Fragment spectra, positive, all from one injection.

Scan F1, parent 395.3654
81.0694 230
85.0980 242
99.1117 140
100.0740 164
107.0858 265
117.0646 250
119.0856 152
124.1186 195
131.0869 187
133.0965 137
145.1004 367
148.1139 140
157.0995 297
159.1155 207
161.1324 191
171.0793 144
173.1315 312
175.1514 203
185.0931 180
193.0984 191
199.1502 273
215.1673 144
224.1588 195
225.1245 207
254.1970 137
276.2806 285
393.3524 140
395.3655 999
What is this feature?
Ion formula probably C29H47+. Retention time: 519 s.

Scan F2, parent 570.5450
81.0664 35
83.0844 54 C6H11+
121.1000 33
254.2835 45 C17H36N+
266.2816 96 C18H36N+
284.2932 297 C18H38NO+
285.2964 75
286.2718 32
302.3040 40 C18H40NO2+
326.3099 31
534.5280 160
535.5272 73
552.5330 999 C35H70NO3+ (H2O lost)
553.5382 335
554.5441 46
570.5433 725 precursor
What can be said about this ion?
Tentatively the lipid Cer 35:0;O3 (C35H71NO4, [M+H]+). Retention time: 517 s.

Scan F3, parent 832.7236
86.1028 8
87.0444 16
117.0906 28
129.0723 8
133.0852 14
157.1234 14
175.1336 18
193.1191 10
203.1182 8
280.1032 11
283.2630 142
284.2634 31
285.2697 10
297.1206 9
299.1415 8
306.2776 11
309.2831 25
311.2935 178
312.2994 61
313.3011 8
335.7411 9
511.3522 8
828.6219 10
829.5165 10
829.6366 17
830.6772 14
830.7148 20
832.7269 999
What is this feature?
By mass alone: 133.0852 C6H13O3+, 117.0906 C6H13O2+. Retention time: 522 s.

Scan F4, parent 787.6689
283.2617 992 C18H35O2+
284.2636 189
311.2937 999 C20H39O2+
312.2960 215
Identity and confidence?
Tentatively CCCCCCCCCCCCCCCCCC(=O)OCCOCCOCCOCCOCCOCCOC(=O)CCCCCCCCCCCCCCC or a related isomer (C46H90O9, [M+H]+). Retention time: 515 s.
Structure candidates for C46H90O9 [M+H]+, most likely first: CCCCCCCCCCCCCCCCCC(=O)OCCOCCOCCOCCOCCOCCOC(=O)CCCCCCCCCCCCCCC, p=65% | not listed, p=35%

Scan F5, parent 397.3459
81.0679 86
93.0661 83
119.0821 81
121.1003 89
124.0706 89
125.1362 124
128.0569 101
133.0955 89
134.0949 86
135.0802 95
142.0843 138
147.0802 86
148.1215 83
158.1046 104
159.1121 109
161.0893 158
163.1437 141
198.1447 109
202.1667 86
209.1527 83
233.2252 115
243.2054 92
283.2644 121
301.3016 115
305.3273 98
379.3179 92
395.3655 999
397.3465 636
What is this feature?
By mass alone: 135.0802 C9H11O+, 134.0949 C9H12N+, 133.0955 C5H13N2O2+, 121.1003 C9H13+. Retention time: 528 s.

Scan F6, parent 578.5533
83.0846 41 C6H11+
97.0642 24 C6H9O+
135.1135 27
154.1569 24 C10H20N+
170.1891 37 C11H24N+
238.2517 119 C16H32N+
262.2542 23
263.2531 31
266.2429 35
284.2574 102 C17H34NO2+
310.3425 28 C21H44N+
329.1667 22
378.4081 131 C26H52N+
379.4024 29
424.4144 134
425.3797 25
425.4150 28
446.4651 31
464.4825 135
465.4823 25
532.5422 433 C36H70NO+ (CH2O2 lost)
533.5519 200
534.5504 45
559.4786 24
562.5056 29
575.4031 60
575.4786 31
578.5468 999 precursor
What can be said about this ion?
Ion formula probably C37H72NO3+. A better scan would help confirm this. Retention time: 529 s.

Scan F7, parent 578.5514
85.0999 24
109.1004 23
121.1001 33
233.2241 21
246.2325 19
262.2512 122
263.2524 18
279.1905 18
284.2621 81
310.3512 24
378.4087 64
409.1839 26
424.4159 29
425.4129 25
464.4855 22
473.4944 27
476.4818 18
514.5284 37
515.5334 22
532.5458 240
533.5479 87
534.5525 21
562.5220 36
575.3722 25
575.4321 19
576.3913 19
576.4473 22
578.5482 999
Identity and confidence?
Ion formula probably C37H72NO3+. A better scan would help confirm this. Retention time: 529 s.

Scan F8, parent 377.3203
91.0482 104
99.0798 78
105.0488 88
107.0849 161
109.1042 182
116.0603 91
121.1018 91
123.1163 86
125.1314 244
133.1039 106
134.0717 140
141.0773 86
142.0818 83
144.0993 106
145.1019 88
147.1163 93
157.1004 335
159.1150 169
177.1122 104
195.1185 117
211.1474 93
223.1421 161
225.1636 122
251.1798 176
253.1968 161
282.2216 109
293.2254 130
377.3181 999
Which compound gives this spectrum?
Ion C28H41+, likely [M+H-2H2O]+ of C28H44O2; structure open. Retention time: 521 s.

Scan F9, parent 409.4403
81.0692 353 C6H9+
83.0841 510 C6H11+
85.0994 177
97.1014 999 C7H13+
99.1160 153 C7H15+
111.1136 282
121.0593 105
125.0957 119
125.1305 299 C9H17+
129.1150 112
130.0774 109
134.1098 95
145.0618 166
153.1634 116 C11H21+
165.0769 126
171.1379 102
172.1387 133
174.0958 122
175.1336 99
177.1142 116
187.1442 95
270.1992 109
287.2683 102
326.2146 180
337.1700 95
404.7904 95
407.1783 231
407.2308 116
What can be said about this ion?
Ion C28H57O+, likely [M+H]+ of C28H56O; structure open. A better scan would help confirm this. Retention time: 521 s.

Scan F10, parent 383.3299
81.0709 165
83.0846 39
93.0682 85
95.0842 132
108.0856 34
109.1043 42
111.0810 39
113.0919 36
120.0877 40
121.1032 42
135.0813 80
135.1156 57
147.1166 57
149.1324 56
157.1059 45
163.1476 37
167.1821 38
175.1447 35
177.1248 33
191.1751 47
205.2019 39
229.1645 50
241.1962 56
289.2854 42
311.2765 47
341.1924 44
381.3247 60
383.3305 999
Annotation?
Ion formula probably C27H43O+. Retention time: 522 s.

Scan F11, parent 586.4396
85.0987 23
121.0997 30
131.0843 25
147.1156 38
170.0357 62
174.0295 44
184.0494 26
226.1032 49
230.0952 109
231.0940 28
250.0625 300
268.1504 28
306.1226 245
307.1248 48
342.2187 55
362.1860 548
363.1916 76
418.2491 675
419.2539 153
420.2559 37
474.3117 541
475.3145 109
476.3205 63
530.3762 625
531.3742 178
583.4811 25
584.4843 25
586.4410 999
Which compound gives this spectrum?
Losses from the precursor: C4H8 to 530.3762. By mass alone: 147.1156 C11H15+. Retention time: 522 s.

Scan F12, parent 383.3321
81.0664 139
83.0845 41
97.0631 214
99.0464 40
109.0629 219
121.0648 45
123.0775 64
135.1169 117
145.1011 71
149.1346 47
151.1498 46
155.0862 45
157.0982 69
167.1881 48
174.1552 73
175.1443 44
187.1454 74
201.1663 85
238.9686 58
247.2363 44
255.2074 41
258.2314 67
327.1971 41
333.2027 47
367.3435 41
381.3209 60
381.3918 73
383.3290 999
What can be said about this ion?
Ion formula probably C27H43O+. A better scan would help confirm this. Retention time: 522 s.

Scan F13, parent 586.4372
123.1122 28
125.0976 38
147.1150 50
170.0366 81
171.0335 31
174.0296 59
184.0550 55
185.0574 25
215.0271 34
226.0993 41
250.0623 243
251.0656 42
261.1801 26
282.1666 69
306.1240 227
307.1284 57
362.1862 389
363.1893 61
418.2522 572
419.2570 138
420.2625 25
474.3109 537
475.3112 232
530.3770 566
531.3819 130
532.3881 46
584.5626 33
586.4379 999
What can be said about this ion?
Ion formula probably C36H61NO3P+. A better scan would help confirm this. Retention time: 523 s.

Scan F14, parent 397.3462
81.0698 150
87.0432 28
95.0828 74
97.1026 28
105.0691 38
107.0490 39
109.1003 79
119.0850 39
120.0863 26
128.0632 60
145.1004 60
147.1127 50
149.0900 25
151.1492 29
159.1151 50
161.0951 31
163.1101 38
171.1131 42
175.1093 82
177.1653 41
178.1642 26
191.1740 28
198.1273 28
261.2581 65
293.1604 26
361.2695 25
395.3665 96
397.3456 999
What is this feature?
The ion is C28H45O+. Retention time: 525 s.

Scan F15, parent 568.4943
76.0387 390 C2H6NO2+
81.0682 75 C6H9+
95.0856 49 C7H11+
97.0999 77 C7H13+
111.1154 62 C8H15+
119.0847 41 C9H11+
121.0992 74 C9H13+
123.1186 80
135.1164 61 C10H15+
233.2284 92
251.2345 100 C17H31O+
281.2965 45
282.2779 367 C18H36NO+
283.2818 71
284.2928 55 C18H38NO+
299.3083 103
300.2880 54 C18H38NO2+
300.3135 48
310.3077 297 C20H40NO+
311.3126 44
326.2673 999 C19H36NO3+
327.2705 237
327.3410 43
328.3406 67
344.2787 406 C19H38NO4+
345.2824 101
565.5659 216
566.5749 75
Annotation?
Tentatively CC(C)CCCCCCCCCCCC(=O)OC(CCCCCCCCCCCC(C)C)CC(=O)NCC(=O)O or a related isomer (C34H65NO5, [M+H]+). Class: Carboxylic acids and derivatives. Retention time: 524 s.
Structure candidates for C34H65NO5 [M+H]+, most likely first: CC(C)CCCCCCCCCCCC(=O)OC(CCCCCCCCCCCC(C)C)CC(=O)NCC(=O)O, p=55% | CCCCCCCCCCCCCCC(CC(=O)NCC(=O)O)OC(=O)CCCCCCCCCCCC(C)C, p=5% | not listed, p=40%

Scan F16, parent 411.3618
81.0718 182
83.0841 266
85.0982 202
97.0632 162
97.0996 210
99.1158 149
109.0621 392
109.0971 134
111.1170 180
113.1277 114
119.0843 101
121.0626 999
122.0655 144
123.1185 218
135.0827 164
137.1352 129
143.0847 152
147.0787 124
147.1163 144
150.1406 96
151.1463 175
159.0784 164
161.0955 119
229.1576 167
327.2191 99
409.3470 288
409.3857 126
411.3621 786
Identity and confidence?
By mass alone: 151.1463 C11H19+, 147.1163 C11H15+, 143.0847 C11H11+, 119.0843 C9H11+, 99.1158 C7H15+, 97.0996 C7H13+, 83.0841 C6H11+. Retention time: 527 s.

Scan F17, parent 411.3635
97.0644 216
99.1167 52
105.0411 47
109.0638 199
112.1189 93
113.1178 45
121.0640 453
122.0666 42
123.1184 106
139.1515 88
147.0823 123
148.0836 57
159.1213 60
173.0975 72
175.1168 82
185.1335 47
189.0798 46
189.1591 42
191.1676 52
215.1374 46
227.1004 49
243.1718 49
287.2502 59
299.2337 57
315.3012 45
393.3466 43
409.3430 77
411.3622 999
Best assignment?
By mass alone: 99.1167 C7H15+, 97.0644 C6H9O+. Tentative formulas, best first: C29H47O+, score 0.27. Retention time: 526 s.

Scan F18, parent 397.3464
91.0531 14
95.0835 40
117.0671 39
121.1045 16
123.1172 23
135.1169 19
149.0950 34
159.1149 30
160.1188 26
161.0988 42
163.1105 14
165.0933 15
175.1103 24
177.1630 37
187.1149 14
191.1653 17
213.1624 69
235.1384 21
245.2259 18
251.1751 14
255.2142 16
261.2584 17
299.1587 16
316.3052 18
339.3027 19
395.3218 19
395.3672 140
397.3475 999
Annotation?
By mass alone: 159.1149 C12H15+, 91.0531 C7H7+. Retention time: 527 s.

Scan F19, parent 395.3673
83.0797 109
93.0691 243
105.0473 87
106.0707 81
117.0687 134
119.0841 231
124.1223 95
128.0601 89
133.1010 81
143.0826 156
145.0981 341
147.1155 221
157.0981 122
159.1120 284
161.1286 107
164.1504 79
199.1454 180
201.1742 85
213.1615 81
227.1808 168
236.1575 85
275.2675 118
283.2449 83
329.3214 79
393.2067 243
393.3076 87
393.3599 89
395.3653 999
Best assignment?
Ion formula probably C29H47+. A better scan would help confirm this. Retention time: 517 s.

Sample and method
Sample origin: Homo sapiens
MS platform: maXis
Study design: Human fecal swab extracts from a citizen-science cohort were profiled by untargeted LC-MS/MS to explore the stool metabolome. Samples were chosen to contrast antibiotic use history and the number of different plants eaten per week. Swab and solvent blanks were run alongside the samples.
Extract: 90% ethanol
Material: feces (swab extract)
Dataset: AMG 500 09202016
Tags: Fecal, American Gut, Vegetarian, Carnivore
